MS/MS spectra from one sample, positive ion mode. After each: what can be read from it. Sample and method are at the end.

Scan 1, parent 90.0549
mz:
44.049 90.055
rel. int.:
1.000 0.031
Composition C3H8NO2+; not identified further. May be an in-source fragment. Estimated probability 1.00. Retention 6.1 min. Energy setting: 50.
Assigned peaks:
- 44.049 C2H6N+ (CH2O2 lost)
- 90.055 C3H8NO2+ (precursor)

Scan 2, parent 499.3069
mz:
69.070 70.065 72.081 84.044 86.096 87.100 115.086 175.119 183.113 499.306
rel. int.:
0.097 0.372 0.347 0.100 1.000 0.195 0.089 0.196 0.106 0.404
Tentative composition C22H40N7O6+. The selected precursor is its M+1 isotope peak. Estimated probability 0.86. Retention 6.1 min. Energy setting: 50.

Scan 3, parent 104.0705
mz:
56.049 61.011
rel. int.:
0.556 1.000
C4H10NO2+; most likely C4H9NO2 as [M+H]+. No structure assigned. Much of the strong signal is not assigned to this ion. The spectrum may be mixed. Retention 6.1 min. Energy setting: 50.

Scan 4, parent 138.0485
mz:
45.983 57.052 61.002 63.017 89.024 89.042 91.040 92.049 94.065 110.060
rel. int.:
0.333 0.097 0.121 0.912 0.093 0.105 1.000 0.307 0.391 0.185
Neutral losses: C2H5NO2 to 63.017. No confident formula. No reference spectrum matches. The spectrum may be mixed. Retention 6.1 min. Energy setting: 50.

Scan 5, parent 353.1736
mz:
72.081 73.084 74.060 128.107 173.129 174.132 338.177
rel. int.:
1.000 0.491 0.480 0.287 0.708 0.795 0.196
Small ions: 128.107 C7H14NO+, 74.060 C3H8NO+, 72.081 C4H10N+. No confident formula. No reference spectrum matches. Retention 6.1 min. Energy setting: 50.

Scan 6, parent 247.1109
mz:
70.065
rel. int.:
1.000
Tentatively Methionylproline, CSCCC(N)C(=O)N1CCCC1C(=O)O or a related isomer (C10H18N2O3S, [M+H]+). Class: Carboxylic acids and derivatives. This scan alone may not settle the call. Estimated probability 0.68. Retention 6.1 min. Energy setting: 50.
Structure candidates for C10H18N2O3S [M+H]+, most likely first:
- Methionylproline, CSCCC(N)C(=O)N1CCCC1C(=O)O (68%)
- Prolyl-Methionine, CSCCC(NC(=O)C1CCCN1)C(=O)O (4%)
- not listed (28%)
Assigned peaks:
- 70.065 C4H8N+ (C6H11NO3S lost)

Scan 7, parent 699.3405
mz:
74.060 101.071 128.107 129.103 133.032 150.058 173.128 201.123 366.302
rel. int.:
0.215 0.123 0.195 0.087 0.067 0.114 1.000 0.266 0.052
Tentative composition C28H55N6O10S2+. Estimated probability 0.80. Retention 6.1 min. Energy setting: 50.
Structure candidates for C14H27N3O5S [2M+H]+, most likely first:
- Thr-Val-Met, CSCCC(NC(=O)C(NC(=O)C(N)C(C)O)C(C)C)C(=O)O (30%)
- not listed (70%)
Assigned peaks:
- 74.060 C3H8NO+
- 101.071 C4H9N2O+
- 128.107 C7H14NO+
- 129.103 C6H13N2O+
- 133.032 C5H9O2S+
- 150.058 C5H12NO2S+
- 173.128 C8H17N2O2+
- 201.123 C9H17N2O3+

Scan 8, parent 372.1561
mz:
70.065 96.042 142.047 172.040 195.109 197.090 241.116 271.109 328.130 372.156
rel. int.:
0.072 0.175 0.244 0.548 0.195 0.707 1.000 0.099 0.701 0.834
Tentatively Thr-Val-Met, CSCCC(NC(=O)C(NC(=O)C(N)C(C)O)C(C)C)C(=O)O or a related isomer (C14H27N3O5S, [M+Na]+). Estimated probability 0.59. Retention 6.1 min. Energy setting: 50.
Structure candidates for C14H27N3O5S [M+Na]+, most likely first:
- Thr-Val-Met, CSCCC(NC(=O)C(NC(=O)C(N)C(C)O)C(C)C)C(=O)O (59%)
- not listed (41%)
Assigned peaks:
- 70.065 C4H8N+
- 96.042 C3H7NNaO+
- 142.047 C4H9NNaO3+
- 172.040 C5H11NNaO2S+
- 195.109 C8H16N2NaO2+ (C6H11NO3S lost)
- 197.090 C7H14N2NaO3+ (C7H13NO2S lost)
- 241.116 C9H18N2NaO4+ (C5H9NOS lost)
- 271.109 C10H20N2NaO3S+ (C4H7NO2 lost)
- 328.130 C12H23N3NaO4S+ (C2H4O lost)
- 372.156 C14H27N3NaO5S+ (precursor)

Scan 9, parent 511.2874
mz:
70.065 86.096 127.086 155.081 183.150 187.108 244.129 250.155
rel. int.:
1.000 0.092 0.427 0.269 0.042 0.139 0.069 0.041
Tentative composition C23H39N6O7+. Estimated probability 0.58. Retention 6.1 min. Energy setting: 50.
Structure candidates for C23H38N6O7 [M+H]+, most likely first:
- CC(C)CC(NC(=O)C1CCCN1C(=O)CN)C(=O)NCC(=O)N1CCCC1C(=O)NC(C)C(=O)O (in silico) (10%)
- not listed (90%)
Assigned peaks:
- 70.065 C4H8N+
- 86.096 C5H12N+
- 127.086 C6H11N2O+
- 155.081 C7H11N2O2+
- 183.150 C10H19N2O+
- 187.108 C8H15N2O3+
- 244.129 C10H18N3O4+
- 250.155 C13H20N3O2+

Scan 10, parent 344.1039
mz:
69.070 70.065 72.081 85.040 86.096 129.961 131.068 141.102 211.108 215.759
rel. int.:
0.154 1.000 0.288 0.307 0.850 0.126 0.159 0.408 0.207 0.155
C12H23KN3O4S+; most likely C12H23N3O4S as [M+K]+. No structure assigned. Another ion of the same compound would help confirm this. Estimated probability 0.90. Retention 6.1 min. Energy setting: 50.
Assigned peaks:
- 69.070 C5H9+
- 70.065 C4H8N+
- 72.081 C4H10N+
- 85.040 C3H5N2O+
- 86.096 C5H12N+
- 141.102 C7H13N2O+
- 211.108 C10H15N2O3+ (C2H8KNOS lost)

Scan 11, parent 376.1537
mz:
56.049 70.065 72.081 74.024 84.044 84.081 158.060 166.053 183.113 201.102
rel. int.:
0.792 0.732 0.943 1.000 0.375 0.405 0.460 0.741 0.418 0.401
Tentative composition C15H26N3O6S+. Estimated probability 0.80. Retention 6.1 min. Energy setting: 50.
Structure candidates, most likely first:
- CC(C)C(NC(=O)C(N)CCC(=O)O)C(=O)NC(CCS(C)=O)C(=O)O as [M+H-H2O]+ (in silico) (9%)
- CC(C)C(NC(=O)C1CCC(=O)N1)C(=O)NC(CCS(C)=O)C(=O)O as [M+H]+ (in silico) (7%)
- not listed (84%)
Assigned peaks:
- 56.049 C3H6N+
- 70.065 C4H8N+
- 72.081 C4H10N+
- 74.024 C2H4NO2+
- 84.044 C4H6NO+
- 84.081 C5H10N+
- 158.060 C10H8NO+
- 166.053 C5H12NO3S+
- 183.113 C9H15N2O2+ (C6H11NO4S lost)
- 201.102 C12H13N2O+ (C3H13NO5S lost)

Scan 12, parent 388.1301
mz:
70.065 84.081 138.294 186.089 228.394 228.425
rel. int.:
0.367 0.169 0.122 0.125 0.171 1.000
Composition C14H27KN3O5S+; not identified further. Another ion of the same compound would help confirm this. Much of the strong signal is not assigned to this ion. Retention 6.1 min. Energy setting: 50.

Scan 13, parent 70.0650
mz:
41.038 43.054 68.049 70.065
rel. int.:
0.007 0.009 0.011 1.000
Composition C4H8N+; not identified further. May be an in-source fragment. Estimated probability 0.99. Retention 6.1 min. Energy setting: 50.
Assigned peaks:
- 41.038 C3H5+ (CH3N lost)
- 43.054 C3H7+ (HCN lost)
- 70.065 C4H8N+ (precursor)

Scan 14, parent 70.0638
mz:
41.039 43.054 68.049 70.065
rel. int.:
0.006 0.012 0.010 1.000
Tentative composition C4H8N+. Estimated probability 0.88. Retention 6.1 min. Energy setting: 50.
Assigned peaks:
- 41.039 C3H5+ (CH3N lost)
- 43.054 C3H7+ (HCN lost)
- 70.065 C4H8N+ (precursor)

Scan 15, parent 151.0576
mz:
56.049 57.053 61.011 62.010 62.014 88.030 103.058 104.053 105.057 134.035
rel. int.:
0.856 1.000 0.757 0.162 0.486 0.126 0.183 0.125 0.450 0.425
Small ions: 56.049 C3H6N+. No confident formula. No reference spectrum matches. The spectrum may be mixed. Retention 6.1 min. Energy setting: 50.

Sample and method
Sample origin: Escherichia coli
Acquired on: Thermo Orbitrap Exploris 240
Strain: clinical isolate
Dose: 4x MIC
Time: 0 h
Material: culture supernatant
Dataset: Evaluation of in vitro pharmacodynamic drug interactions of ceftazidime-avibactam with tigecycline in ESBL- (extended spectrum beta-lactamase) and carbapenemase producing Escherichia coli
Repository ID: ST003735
